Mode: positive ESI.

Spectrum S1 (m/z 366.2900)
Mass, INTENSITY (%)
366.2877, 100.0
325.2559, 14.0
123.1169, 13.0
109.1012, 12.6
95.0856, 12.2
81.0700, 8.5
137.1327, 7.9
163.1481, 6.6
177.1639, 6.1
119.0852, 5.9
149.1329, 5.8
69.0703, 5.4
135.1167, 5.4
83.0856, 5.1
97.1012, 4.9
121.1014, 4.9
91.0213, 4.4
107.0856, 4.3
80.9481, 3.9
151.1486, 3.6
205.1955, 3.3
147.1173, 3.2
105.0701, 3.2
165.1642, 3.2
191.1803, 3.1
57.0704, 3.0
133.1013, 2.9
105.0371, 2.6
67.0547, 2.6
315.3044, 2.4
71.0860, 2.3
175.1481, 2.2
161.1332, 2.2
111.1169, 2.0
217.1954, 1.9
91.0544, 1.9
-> By mass alone: 165.1642 C12H21+, 163.1481 C12H19+, 161.1332 C12H17+, 151.1486 C11H19+, 149.1329 C11H17+, 147.1173 C11H15+, 137.1327 C10H17+, 135.1167 C10H15+, 133.1013 C10H13+, 123.1169 C9H15+, 121.1014 C9H13+, 119.0852 C9H11+, 111.1169 C8H15+, 109.1012 C8H13+, 107.0856 C8H11+, 105.0701 C8H9+, 97.1012 C7H13+, 95.0856 C7H11+, 91.0544 C7H7+, 83.0856 C6H11+, 81.0700 C6H9+, 71.0860 C5H11+, 69.0703 C5H9+, 67.0547 C5H7+, 57.0704 C4H9+. No confident formula. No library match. Eluted at 5.5 min.

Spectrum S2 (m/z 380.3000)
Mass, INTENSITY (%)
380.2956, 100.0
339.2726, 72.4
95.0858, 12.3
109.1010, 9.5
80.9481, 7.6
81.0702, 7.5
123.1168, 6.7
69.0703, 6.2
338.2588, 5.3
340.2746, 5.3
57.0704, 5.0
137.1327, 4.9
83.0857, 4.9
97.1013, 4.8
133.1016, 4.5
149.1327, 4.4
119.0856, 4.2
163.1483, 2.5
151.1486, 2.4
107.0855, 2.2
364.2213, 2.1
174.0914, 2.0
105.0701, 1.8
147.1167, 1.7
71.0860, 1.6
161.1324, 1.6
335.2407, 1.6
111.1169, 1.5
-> By mass alone: 149.1327 C11H17+, 137.1327 C10H17+, 133.1016 C10H13+, 123.1168 C9H15+, 119.0856 C9H11+, 109.1010 C8H13+, 97.1013 C7H13+, 95.0858 C7H11+, 83.0857 C6H11+, 81.0702 C6H9+, 69.0703 C5H9+, 57.0704 C4H9+. No confident formula. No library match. Eluted at 5.5 min.

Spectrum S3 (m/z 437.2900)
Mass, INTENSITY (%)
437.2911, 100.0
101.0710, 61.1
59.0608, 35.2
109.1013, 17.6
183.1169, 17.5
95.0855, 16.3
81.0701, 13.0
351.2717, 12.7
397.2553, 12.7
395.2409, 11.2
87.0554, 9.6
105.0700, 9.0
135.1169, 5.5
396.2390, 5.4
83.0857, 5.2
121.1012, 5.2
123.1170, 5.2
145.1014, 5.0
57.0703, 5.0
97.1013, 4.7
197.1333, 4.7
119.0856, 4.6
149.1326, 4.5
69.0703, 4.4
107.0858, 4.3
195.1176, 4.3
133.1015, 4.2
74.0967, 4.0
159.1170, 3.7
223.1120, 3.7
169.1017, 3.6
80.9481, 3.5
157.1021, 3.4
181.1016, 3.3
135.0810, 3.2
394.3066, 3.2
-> Tentative composition C25H41O6+. Eluted at 5.6 min.

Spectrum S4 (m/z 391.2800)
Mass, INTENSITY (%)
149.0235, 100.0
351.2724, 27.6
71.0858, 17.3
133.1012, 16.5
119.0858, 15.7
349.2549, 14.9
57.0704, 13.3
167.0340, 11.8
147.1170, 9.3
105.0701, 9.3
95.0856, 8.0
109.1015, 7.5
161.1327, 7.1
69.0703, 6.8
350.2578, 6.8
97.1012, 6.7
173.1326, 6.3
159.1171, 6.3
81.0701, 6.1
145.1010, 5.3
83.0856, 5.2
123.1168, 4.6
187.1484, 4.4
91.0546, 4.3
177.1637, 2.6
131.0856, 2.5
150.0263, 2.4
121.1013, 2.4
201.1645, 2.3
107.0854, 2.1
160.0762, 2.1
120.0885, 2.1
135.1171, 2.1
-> By mass alone: 173.1326 C13H17+, 161.1327 C12H17+, 159.1171 C12H15+, 147.1170 C11H15+, 145.1010 C11H13+, 133.1012 C10H13+, 119.0858 C9H11+, 109.1015 C8H13+, 105.0701 C8H9+, 97.1012 C7H13+, 95.0856 C7H11+, 83.0856 C6H11+, 81.0701 C6H9+, 71.0858 C5H11+, 69.0703 C5H9+, 57.0704 C4H9+. No confident formula. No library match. Eluted at 5.6 min.

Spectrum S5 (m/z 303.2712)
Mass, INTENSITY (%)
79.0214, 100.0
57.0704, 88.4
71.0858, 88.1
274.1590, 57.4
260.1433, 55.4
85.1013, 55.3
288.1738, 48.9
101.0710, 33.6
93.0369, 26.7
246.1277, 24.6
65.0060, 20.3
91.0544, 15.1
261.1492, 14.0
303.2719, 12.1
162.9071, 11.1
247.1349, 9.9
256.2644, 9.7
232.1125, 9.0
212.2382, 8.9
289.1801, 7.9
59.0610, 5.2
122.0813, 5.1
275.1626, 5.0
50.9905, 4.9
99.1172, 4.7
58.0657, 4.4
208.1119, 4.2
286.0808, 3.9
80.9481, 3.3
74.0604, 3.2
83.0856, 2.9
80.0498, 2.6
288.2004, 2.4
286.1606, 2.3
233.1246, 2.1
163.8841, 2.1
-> Tentative composition C18H39OS+. (p = 0.53). Eluted at 5.6 min.
Peak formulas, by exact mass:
- 50.9905 H3OS+
- 57.0704 C4H9+
- 65.0060 CH5OS+
- 71.0858 C5H11+
- 79.0214 C2H7OS+
- 85.1013 C6H13+
- 93.0369 C3H9OS+
- 99.1172 C7H15+
- 303.2719 C18H39OS+ (precursor)

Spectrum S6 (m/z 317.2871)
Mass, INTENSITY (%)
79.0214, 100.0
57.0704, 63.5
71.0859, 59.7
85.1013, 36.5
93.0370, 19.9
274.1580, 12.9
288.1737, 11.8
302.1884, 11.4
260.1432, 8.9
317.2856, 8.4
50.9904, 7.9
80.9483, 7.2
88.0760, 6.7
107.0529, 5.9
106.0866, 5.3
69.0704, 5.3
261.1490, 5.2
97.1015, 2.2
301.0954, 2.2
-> By mass alone: 106.0866 C4H12NO2+, 88.0760 C4H10NO+, 85.1013 C6H13+, 71.0859 C5H11+, 69.0704 C5H9+, 57.0704 C4H9+. No confident formula. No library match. Eluted at 5.8 min.

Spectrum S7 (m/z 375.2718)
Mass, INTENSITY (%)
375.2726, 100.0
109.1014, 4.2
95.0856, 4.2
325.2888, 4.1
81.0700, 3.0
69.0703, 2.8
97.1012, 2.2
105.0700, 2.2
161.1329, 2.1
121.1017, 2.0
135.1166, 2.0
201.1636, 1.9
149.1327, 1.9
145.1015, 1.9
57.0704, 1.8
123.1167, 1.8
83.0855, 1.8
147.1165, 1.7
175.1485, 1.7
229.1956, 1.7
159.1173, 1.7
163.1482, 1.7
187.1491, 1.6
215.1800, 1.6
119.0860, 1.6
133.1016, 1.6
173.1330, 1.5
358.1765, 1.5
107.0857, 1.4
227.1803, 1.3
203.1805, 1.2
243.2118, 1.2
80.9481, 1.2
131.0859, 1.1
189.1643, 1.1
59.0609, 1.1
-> By mass alone: 173.1330 C13H17+, 163.1482 C12H19+, 161.1329 C12H17+, 159.1173 C12H15+, 149.1327 C11H17+, 147.1165 C11H15+, 145.1015 C11H13+, 135.1166 C10H15+, 133.1016 C10H13+, 131.0859 C10H11+, 123.1167 C9H15+, 121.1017 C9H13+, 119.0860 C9H11+, 109.1014 C8H13+, 107.0857 C8H11+, 105.0700 C8H9+, 97.1012 C7H13+, 95.0856 C7H11+, 83.0855 C6H11+, 81.0700 C6H9+, 69.0703 C5H9+, 59.0609 C2H7N2+, 57.0704 C4H9+. Ranked ion formulas (unconfirmed): C24H39OS+ 0.49. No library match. Eluted at 5.6 min.

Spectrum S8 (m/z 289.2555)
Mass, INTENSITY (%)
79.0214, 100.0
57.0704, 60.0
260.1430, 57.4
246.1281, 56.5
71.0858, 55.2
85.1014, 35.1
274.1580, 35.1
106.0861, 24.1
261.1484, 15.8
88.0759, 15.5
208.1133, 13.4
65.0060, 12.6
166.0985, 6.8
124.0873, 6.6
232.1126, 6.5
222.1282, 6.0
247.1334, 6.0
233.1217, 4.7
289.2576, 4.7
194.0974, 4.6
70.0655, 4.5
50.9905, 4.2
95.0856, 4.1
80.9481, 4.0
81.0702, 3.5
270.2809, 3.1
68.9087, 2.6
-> By mass alone: 88.0759 C4H10NO+, 85.1014 C6H13+, 71.0858 C5H11+, 57.0704 C4H9+. No confident formula. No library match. Eluted at 5.5 min.

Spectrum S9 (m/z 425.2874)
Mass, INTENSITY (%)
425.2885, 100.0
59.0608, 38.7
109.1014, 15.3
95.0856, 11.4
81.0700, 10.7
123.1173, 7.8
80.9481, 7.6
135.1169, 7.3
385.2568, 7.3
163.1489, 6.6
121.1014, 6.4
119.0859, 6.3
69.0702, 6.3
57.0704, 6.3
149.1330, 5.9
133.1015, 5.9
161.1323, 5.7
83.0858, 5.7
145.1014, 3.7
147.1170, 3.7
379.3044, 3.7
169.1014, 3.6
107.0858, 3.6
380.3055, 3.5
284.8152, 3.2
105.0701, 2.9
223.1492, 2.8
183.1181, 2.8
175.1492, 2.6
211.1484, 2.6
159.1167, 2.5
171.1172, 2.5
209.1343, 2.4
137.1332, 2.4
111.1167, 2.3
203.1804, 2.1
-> By mass alone: 171.1172 C13H15+, 169.1014 C13H13+, 163.1489 C12H19+, 161.1323 C12H17+, 159.1167 C12H15+, 149.1330 C11H17+, 147.1170 C11H15+, 145.1014 C11H13+, 137.1332 C10H17+, 135.1169 C10H15+, 133.1015 C10H13+, 123.1173 C9H15+, 121.1014 C9H13+, 119.0859 C9H11+, 111.1167 C8H15+, 109.1014 C8H13+, 107.0858 C8H11+, 105.0701 C8H9+, 95.0856 C7H11+, 83.0858 C6H11+, 81.0700 C6H9+, 69.0702 C5H9+, 59.0608 C2H7N2+, 57.0704 C4H9+. Ranked ion formulas (unconfirmed): C20H37N6O4+ 0.17. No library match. Eluted at 5.7 min.

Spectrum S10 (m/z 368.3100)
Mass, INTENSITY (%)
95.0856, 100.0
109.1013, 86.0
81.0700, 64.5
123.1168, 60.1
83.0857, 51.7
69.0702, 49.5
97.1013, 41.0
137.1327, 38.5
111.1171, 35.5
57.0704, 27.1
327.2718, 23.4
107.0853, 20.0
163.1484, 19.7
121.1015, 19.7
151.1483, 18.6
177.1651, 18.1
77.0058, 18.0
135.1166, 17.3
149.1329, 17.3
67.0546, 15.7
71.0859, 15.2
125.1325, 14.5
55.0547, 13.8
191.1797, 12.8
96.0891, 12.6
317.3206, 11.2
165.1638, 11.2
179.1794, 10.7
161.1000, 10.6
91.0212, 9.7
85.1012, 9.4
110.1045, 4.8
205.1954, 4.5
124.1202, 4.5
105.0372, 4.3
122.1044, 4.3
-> By mass alone: 165.1638 C12H21+, 163.1484 C12H19+, 151.1483 C11H19+, 149.1329 C11H17+, 137.1327 C10H17+, 135.1166 C10H15+, 125.1325 C9H17+, 123.1168 C9H15+, 121.1015 C9H13+, 111.1171 C8H15+, 109.1013 C8H13+, 107.0853 C8H11+, 97.1013 C7H13+, 95.0856 C7H11+, 85.1012 C6H13+, 83.0857 C6H11+, 81.0700 C6H9+, 71.0859 C5H11+, 69.0702 C5H9+, 67.0546 C5H7+, 57.0704 C4H9+, 55.0547 C4H7+. Ranked ion formulas (unconfirmed): C21H42N3S+ 0.26. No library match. Eluted at 5.8 min.

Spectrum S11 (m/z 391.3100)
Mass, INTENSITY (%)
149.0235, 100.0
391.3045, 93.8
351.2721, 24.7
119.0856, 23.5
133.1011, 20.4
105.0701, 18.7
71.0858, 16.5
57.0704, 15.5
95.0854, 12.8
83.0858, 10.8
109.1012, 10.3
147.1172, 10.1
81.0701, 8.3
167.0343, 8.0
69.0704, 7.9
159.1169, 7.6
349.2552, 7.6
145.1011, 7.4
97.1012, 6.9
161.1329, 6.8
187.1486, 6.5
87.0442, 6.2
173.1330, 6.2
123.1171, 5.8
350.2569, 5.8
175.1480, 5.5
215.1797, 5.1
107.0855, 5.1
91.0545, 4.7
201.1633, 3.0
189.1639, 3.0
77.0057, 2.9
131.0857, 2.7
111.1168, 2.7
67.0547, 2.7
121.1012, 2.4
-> By mass alone: 173.1330 C13H17+, 161.1329 C12H17+, 159.1169 C12H15+, 147.1172 C11H15+, 145.1011 C11H13+, 133.1011 C10H13+, 123.1171 C9H15+, 119.0856 C9H11+, 109.1012 C8H13+, 107.0855 C8H11+, 105.0701 C8H9+, 97.1012 C7H13+, 95.0854 C7H11+, 87.0442 C4H7O2+, 83.0858 C6H11+, 81.0701 C6H9+, 71.0858 C5H11+, 69.0704 C5H9+, 57.0704 C4H9+. No confident formula. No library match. Eluted at 5.6 min.

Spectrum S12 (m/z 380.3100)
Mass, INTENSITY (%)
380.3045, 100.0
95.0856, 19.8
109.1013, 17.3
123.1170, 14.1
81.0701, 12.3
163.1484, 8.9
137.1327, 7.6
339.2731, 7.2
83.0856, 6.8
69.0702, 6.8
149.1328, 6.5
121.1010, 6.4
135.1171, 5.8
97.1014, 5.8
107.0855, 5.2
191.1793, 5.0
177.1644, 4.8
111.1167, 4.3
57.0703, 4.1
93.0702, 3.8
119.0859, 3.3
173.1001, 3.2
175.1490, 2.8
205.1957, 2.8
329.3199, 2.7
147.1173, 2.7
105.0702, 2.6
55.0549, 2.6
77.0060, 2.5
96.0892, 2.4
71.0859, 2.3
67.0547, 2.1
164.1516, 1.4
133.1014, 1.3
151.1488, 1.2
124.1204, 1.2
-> By mass alone: 163.1484 C12H19+, 151.1488 C11H19+, 149.1328 C11H17+, 147.1173 C11H15+, 137.1327 C10H17+, 135.1171 C10H15+, 133.1014 C10H13+, 123.1170 C9H15+, 121.1010 C9H13+, 119.0859 C9H11+, 111.1167 C8H15+, 109.1013 C8H13+, 107.0855 C8H11+, 105.0702 C8H9+, 97.1014 C7H13+, 95.0856 C7H11+, 93.0702 C7H9+, 83.0856 C6H11+, 81.0701 C6H9+, 71.0859 C5H11+, 69.0702 C5H9+, 67.0547 C5H7+, 57.0703 C4H9+, 55.0549 C4H7+. No confident formula. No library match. Eluted at 5.8 min.

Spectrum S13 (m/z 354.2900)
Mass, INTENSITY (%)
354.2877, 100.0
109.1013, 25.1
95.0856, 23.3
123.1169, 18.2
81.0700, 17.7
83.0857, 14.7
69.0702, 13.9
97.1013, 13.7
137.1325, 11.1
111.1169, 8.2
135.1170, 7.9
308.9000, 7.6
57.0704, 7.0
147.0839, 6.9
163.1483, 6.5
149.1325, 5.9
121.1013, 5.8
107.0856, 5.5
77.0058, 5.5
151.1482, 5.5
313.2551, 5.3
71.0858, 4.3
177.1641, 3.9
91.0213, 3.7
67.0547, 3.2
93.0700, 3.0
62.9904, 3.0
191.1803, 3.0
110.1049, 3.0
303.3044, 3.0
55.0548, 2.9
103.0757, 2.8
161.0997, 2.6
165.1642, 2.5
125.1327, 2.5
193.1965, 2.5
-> By mass alone: 165.1642 C12H21+, 163.1483 C12H19+, 151.1482 C11H19+, 149.1325 C11H17+, 137.1325 C10H17+, 135.1170 C10H15+, 125.1327 C9H17+, 123.1169 C9H15+, 121.1013 C9H13+, 111.1169 C8H15+, 109.1013 C8H13+, 107.0856 C8H11+, 103.0757 C5H11O2+, 97.1013 C7H13+, 95.0856 C7H11+, 93.0700 C7H9+, 83.0857 C6H11+, 81.0700 C6H9+, 71.0858 C5H11+, 69.0702 C5H9+, 67.0547 C5H7+, 57.0704 C4H9+, 55.0548 C4H7+. Ranked ion formulas (unconfirmed): C23H36N3+ 0.31. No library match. Eluted at 5.5 min.

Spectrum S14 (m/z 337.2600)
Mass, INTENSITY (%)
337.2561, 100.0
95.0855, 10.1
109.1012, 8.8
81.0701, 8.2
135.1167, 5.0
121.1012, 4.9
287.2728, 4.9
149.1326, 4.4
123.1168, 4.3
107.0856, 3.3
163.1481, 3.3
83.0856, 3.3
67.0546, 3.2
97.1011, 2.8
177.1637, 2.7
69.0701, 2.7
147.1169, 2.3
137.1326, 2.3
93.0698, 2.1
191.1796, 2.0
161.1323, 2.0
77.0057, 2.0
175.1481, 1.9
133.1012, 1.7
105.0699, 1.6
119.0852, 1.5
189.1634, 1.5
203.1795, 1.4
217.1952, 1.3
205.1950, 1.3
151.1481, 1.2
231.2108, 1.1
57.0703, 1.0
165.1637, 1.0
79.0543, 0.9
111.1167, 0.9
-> By mass alone: 165.1637 C12H21+, 163.1481 C12H19+, 161.1323 C12H17+, 151.1481 C11H19+, 149.1326 C11H17+, 147.1169 C11H15+, 137.1326 C10H17+, 135.1167 C10H15+, 133.1012 C10H13+, 123.1168 C9H15+, 121.1012 C9H13+, 119.0852 C9H11+, 111.1167 C8H15+, 109.1012 C8H13+, 107.0856 C8H11+, 105.0699 C8H9+, 97.1011 C7H13+, 95.0855 C7H11+, 93.0698 C7H9+, 83.0856 C6H11+, 81.0701 C6H9+, 79.0543 C6H7+, 69.0701 C5H9+, 67.0546 C5H7+, 57.0703 C4H9+. Ranked ion formulas (unconfirmed): C18H33N4O2+ 0.50. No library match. Eluted at 5.5 min.

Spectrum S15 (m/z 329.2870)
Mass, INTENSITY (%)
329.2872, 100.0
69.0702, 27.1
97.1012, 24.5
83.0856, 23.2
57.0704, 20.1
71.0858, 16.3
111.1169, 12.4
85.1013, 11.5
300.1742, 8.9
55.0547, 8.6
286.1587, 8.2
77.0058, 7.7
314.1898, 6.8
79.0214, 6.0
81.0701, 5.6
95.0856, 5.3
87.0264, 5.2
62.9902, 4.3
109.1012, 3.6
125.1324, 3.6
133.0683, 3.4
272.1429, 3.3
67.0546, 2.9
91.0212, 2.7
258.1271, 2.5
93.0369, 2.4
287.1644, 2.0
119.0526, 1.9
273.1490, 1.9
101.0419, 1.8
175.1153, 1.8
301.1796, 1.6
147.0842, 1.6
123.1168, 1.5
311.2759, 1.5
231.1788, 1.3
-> By mass alone: 125.1324 C9H17+, 123.1168 C9H15+, 111.1169 C8H15+, 109.1012 C8H13+, 97.1012 C7H13+, 95.0856 C7H11+, 85.1013 C6H13+, 83.0856 C6H11+, 81.0701 C6H9+, 71.0858 C5H11+, 69.0702 C5H9+, 67.0546 C5H7+, 57.0704 C4H9+, 55.0547 C4H7+. Ranked ion formulas (unconfirmed): C20H41OS+ 0.15. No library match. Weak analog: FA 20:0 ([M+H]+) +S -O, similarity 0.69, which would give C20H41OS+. Eluted at 5.8 min.

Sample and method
Source given for the study: environmental samples
Instrument: Q Exactive
Preparation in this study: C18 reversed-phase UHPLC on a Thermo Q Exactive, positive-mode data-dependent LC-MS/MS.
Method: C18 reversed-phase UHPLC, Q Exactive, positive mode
Project: EMP 500 Metabolomics
Tags: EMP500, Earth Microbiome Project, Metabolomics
